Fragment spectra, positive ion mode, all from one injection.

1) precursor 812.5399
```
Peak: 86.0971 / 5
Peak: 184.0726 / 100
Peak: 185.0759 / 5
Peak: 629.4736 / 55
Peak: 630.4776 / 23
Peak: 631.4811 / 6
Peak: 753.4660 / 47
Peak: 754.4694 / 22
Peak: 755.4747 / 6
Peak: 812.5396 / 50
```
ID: Best ion formula, uncertain: C42H80NNaO10P+. Elutes at 8.4 min.

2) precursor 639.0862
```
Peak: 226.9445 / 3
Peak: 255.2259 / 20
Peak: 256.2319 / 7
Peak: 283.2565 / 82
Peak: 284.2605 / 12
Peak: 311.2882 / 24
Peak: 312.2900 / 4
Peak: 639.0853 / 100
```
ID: Likely inorganic or metal-containing ion. This scan alone may not settle the call. Estimated probability 0.74. Elutes at 10.3 min.

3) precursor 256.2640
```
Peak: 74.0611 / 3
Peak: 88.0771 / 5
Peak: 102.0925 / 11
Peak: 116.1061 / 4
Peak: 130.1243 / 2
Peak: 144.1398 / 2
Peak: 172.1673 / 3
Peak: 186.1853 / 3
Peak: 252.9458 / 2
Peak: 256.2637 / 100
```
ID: Ion formula C16H34NO+; adduct and structure open. This scan alone may not settle the call. Elutes at 7.7 min.

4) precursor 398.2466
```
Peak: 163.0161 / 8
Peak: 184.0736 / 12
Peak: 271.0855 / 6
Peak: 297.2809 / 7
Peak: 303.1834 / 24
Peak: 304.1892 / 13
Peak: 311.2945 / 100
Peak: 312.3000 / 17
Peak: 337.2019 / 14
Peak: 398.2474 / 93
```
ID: Best ion formula, uncertain: C26H33NNaO+. Another ion of the same compound would help confirm this. Much of the strong signal is not assigned to this ion. Elutes at 7.7 min.

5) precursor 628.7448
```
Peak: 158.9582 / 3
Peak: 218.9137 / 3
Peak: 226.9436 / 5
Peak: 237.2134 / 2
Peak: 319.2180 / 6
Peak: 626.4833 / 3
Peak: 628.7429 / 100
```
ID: Likely inorganic or metal-containing ion. This scan alone may not settle the call. Estimated probability 0.78. Elutes at 10.7 min.

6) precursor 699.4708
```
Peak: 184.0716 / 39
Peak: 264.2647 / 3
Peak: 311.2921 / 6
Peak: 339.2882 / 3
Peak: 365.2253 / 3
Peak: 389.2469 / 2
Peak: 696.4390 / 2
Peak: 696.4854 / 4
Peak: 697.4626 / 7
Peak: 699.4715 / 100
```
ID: Best ion formula, uncertain: C37H68N2O8P+. This scan alone may not settle the call. Elutes at 8.9 min.

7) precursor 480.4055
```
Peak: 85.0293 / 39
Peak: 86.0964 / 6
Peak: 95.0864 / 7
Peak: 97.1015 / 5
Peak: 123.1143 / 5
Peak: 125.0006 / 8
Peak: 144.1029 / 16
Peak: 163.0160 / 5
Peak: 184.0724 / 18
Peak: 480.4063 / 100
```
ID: Small ions: 97.1015 C7H13+, 86.0964 C5H12N+. Formula: undetermined. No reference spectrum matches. Elutes at 7.8 min.

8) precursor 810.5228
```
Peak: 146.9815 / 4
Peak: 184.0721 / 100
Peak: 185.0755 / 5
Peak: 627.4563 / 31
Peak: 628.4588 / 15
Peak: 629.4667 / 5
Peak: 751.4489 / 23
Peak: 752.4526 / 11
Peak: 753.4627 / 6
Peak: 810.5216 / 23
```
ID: Best ion formula, uncertain: C42H78NNaO10P+. Another ion of the same compound would help confirm this. Estimated probability 0.52. Elutes at 8.6 min.
Peak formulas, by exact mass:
- 146.9815: C2H5NaO4P+
- 627.4563: C39H64O4P+ (loss of C3H14NNaO6)
- 629.4667: C37H67NaO4P+ (loss of C5H11NO6)
- 810.5216: C42H78NNaO10P+ precursor

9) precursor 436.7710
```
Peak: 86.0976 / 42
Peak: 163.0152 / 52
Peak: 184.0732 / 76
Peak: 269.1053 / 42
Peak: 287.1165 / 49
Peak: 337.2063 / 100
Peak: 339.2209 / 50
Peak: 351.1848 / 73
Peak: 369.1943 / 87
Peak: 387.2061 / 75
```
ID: Formula: undetermined. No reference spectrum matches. Elutes at 7.5 min.

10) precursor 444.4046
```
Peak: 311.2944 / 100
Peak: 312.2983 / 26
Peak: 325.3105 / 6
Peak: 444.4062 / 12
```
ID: Best ion formula, uncertain: C26H54NO4+. Estimated probability 0.68. Elutes at 7.9 min.
Chance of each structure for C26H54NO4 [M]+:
- CCCCCCCCCCCCCCCCCC(=O)OCC[N+](C)(C)CCOCCO (in silico), p=0.11
- not listed, p=0.89
Peak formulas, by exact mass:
- 311.2944: C20H39O2+ (loss of C6H15NO2)
- 325.3105: C21H41O2+ (loss of C5H13NO2)
- 444.4062: C26H54NO4+ precursor

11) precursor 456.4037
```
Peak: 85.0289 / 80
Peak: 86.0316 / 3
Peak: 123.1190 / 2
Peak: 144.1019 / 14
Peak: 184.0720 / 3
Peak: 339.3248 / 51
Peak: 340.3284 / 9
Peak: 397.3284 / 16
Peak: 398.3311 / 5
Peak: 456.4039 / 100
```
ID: Best ion formula, uncertain: C27H54NO4+. This scan alone may not settle the call. Estimated probability 0.83. Elutes at 8.3 min.
Peak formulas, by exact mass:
- 85.0289: C4H5O2+
- 144.1019: C7H14NO2+

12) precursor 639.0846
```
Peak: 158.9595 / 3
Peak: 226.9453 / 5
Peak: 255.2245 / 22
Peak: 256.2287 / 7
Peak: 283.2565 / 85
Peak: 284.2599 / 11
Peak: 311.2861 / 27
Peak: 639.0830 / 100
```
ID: Likely inorganic or metal-containing ion. This scan alone may not settle the call. Estimated probability 0.78. Elutes at 10.4 min.

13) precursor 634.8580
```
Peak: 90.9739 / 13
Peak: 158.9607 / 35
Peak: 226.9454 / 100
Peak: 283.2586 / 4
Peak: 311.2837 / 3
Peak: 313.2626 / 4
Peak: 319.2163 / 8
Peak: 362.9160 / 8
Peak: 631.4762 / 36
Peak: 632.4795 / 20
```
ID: Likely inorganic or metal-containing ion. Estimated probability 0.80. Elutes at 10.7 min.

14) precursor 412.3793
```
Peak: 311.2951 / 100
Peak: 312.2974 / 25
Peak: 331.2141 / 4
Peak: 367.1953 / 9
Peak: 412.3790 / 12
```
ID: Ranked ion formulas (unconfirmed): C25H50NO3+ (35% of fragment height). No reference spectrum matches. Elutes at 7.9 min.

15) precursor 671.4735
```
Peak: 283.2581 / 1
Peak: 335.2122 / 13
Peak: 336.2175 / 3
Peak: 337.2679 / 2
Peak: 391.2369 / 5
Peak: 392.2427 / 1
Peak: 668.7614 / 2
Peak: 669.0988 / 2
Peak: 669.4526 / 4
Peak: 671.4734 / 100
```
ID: Best ion formula, uncertain: C34H69N2NaO7P+. Another ion of the same compound would help confirm this. Estimated probability 0.62. Elutes at 9.5 min.
Peak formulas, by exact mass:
- 391.2369: C18H36N2O5P+
- 671.4734: C34H69N2NaO7P+ precursor

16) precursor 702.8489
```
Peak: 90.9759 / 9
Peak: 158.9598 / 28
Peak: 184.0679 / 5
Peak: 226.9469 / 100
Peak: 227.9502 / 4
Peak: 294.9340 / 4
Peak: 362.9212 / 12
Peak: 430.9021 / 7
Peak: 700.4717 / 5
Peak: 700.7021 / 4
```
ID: Likely salt cluster ion: C7H14O21P2Na9+. Estimated probability 0.82. Elutes at 11.0 min.

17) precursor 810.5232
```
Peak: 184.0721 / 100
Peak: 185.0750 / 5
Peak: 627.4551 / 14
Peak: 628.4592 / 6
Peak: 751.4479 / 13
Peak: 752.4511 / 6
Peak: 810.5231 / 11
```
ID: Best ion formula, uncertain: C42H78NNaO10P+. Another ion of the same compound would help confirm this. Estimated probability 0.62. Elutes at 8.7 min.
Peak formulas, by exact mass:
- 627.4551: C39H64O4P+ (loss of C3H14NNaO6)
- 810.5231: C42H78NNaO10P+ precursor

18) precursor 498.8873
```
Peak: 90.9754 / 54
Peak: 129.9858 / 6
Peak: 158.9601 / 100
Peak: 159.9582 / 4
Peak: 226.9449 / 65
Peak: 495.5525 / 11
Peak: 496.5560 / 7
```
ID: Likely inorganic or metal-containing ion. This scan alone may not settle the call. Estimated probability 0.78. Elutes at 10.7 min.

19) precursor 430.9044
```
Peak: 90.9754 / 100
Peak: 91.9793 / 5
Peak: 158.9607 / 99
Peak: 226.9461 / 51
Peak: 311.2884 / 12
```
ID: Likely inorganic or metal-containing ion. Estimated probability 0.80. Elutes at 11.0 min.

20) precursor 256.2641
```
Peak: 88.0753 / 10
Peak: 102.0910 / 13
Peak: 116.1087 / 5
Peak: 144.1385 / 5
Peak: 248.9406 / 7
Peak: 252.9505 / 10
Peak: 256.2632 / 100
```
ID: [M+H]+ of C16H33NO; a weak lead is Palmitamide, CCCCCCCCCCCCCCCC(N)=O or something close to it. Likely class: Fatty Acyls. Estimated probability 0.61. Elutes at 7.7 min.
Chance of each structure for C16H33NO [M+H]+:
- Palmitamide, CCCCCCCCCCCCCCCC(N)=O, p=0.17
- N-methylpentadecanamide, CCCCCCCCCCCCCCC(=O)NC, p=0.06
- N-ethyltetradecanamide, CCCCCCCCCCCCCC(=O)NCC, p=0.04
- not listed, p=0.73
Peak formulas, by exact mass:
- 88.0753: C4H10NO+ (loss of C12H24)
- 102.0910: C5H12NO+ (loss of C11H22)
- 144.1385: C8H18NO+ (loss of C8H16)
- 256.2632: C16H34NO+ precursor

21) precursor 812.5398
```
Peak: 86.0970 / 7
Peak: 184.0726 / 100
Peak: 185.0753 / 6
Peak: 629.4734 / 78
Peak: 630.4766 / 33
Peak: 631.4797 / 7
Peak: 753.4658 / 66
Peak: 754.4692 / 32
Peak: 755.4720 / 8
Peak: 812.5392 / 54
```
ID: Best ion formula, uncertain: C42H80NNaO10P+. Another ion of the same compound would help confirm this. Estimated probability 0.89. Elutes at 8.5 min.
Peak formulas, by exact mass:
- 86.0970: C5H12N+
- 812.5392: C42H80NNaO10P+ precursor

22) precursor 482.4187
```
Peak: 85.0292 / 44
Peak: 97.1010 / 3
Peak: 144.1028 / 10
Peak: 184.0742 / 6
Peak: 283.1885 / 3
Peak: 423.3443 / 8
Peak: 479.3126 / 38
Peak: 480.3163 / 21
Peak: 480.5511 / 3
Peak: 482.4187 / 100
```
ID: Small ions: 144.1028 C7H14NO2+, 97.1010 C7H13+. Formula: undetermined. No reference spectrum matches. Elutes at 8.3 min.

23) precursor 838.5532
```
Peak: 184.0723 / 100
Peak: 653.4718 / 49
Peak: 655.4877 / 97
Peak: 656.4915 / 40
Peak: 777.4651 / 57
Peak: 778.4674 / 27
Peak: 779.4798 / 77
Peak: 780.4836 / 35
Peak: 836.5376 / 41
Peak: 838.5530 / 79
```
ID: Losses from the precursor: C3H9N to 779.4798. Formula: undetermined. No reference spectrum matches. Elutes at 8.5 min.

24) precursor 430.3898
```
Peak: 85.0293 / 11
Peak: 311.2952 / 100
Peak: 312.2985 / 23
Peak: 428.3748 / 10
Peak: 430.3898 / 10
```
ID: Best ion formula, uncertain: C25H52NO4+. Estimated probability 0.69. Elutes at 7.5 min.
Chance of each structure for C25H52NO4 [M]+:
- bis(2-hydroxyethyl)-methyl-(2-octadecanoyloxyethyl)azanium, CCCCCCCCCCCCCCCCCC(=O)OCC[N+](C)(CCO)CCO, p=0.21
- not listed, p=0.79
Peak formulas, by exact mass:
- 85.0293: C4H5O2+
- 311.2952: C20H39O2+ (loss of C5H13NO2)
- 430.3898: C25H52NO4+ precursor

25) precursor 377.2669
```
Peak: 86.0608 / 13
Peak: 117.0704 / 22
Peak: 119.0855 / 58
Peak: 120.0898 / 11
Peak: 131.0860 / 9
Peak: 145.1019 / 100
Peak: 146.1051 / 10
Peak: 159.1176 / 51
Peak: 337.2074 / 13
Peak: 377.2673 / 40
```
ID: A weak lead: MG 18:2, C21H38O4, [M+Na]+. Another ion of the same compound would help confirm this. Estimated probability 0.65. Elutes at 7.6 min.
Peak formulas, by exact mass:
- 117.0704: C9H9+
- 119.0855: C9H11+
- 131.0860: C10H11+
- 145.1019: C11H13+
- 159.1176: C12H15+
- 377.2673: C21H38NaO4+ precursor

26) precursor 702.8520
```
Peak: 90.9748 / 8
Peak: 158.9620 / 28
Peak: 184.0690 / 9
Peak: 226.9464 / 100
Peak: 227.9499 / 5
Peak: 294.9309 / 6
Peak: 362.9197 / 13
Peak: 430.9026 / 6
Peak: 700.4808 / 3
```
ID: Likely salt cluster ion: C7H14O21P2Na9+. Estimated probability 0.82. Elutes at 11.0 min.

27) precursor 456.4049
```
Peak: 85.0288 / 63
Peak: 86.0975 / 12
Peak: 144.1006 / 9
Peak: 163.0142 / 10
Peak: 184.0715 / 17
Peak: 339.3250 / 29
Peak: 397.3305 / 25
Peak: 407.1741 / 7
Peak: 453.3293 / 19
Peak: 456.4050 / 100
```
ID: Ion formula C27H54NO4+; adduct and structure open. This scan alone may not settle the call. Elutes at 8.1 min.

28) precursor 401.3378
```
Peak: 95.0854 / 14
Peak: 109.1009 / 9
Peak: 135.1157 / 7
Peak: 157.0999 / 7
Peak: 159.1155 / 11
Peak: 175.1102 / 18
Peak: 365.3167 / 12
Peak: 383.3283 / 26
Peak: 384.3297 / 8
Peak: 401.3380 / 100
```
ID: Losses from the precursor: H2O to 383.3283, 2 H2O to 365.3167. Small ions: 95.0854 C7H11+. Formula: undetermined. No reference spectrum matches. Elutes at 8.8 min.

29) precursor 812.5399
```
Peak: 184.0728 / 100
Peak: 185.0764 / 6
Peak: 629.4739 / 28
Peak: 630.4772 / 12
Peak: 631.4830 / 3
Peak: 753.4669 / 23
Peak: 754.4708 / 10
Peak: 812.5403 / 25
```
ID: Best ion formula, uncertain: C42H80NNaO10P+. Likely class: Glycerophospholipids. Estimated probability 0.62. Elutes at 8.3 min.

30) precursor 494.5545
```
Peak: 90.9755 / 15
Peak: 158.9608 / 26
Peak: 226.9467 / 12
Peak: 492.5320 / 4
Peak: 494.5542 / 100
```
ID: Likely inorganic or metal-containing ion. Estimated probability 0.80. Elutes at 10.8 min.

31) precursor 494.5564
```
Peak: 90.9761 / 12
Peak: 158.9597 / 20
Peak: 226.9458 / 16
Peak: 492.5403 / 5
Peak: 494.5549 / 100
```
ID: Likely inorganic or metal-containing ion. Estimated probability 0.80. Elutes at 10.8 min.

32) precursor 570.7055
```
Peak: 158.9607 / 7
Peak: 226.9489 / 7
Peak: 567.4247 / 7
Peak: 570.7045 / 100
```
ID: Likely inorganic or metal-containing ion. This scan alone may not settle the call. Estimated probability 0.78. Elutes at 10.0 min.

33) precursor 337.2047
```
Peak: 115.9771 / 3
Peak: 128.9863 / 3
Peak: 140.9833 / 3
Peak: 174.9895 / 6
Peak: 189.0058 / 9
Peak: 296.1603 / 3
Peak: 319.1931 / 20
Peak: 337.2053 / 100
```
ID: Best ion formula, uncertain: C19H30ClN2O+. Elutes at 8.0 min.

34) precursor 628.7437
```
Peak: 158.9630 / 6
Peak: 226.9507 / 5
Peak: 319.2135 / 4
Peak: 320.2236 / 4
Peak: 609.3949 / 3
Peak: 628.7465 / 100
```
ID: Likely inorganic or metal-containing ion. This scan alone may not settle the call. Estimated probability 0.78. Elutes at 10.6 min.

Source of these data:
Source: Mus musculus
Instrument: impact
Preparation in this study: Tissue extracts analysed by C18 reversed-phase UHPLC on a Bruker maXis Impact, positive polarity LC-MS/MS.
This injection: treatment: GBS colonization; method: C18 RP-UHPLC positive maXis Impact; material: uterus
Tags: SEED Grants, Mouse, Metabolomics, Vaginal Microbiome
